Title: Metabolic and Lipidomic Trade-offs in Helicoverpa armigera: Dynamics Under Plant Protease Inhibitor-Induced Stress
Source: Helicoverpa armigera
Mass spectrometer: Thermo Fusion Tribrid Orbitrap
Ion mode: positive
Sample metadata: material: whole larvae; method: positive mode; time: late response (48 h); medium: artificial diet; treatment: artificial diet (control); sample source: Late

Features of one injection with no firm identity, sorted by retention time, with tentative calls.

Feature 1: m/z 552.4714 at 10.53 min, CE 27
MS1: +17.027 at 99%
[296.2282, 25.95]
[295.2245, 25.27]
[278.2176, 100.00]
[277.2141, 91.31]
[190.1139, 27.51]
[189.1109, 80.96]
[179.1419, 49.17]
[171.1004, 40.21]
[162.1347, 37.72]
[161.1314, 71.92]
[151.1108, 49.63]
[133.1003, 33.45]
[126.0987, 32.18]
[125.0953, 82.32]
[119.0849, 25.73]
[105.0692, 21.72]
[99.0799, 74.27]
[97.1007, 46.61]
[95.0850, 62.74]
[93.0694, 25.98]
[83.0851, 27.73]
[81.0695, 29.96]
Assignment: Ion formula probably C34H63O5+. What was isolated is the M+1 isotope of that ion.

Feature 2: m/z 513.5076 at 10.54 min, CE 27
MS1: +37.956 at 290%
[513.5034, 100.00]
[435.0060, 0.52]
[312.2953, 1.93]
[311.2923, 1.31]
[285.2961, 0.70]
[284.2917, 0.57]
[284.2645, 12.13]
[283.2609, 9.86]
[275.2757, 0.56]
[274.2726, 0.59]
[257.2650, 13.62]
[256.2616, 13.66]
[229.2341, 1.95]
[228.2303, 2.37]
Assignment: Ion formula C32H66NO3+; adduct and structure open. What was isolated is the M+1 isotope of that ion.

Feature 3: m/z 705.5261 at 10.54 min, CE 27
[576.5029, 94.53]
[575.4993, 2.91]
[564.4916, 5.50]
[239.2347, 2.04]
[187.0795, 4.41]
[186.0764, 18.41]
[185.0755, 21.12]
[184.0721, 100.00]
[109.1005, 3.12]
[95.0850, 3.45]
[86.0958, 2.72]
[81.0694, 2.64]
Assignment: Ion formula probably C38H75NO8P+. What was isolated is the M+1 isotope of that ion.
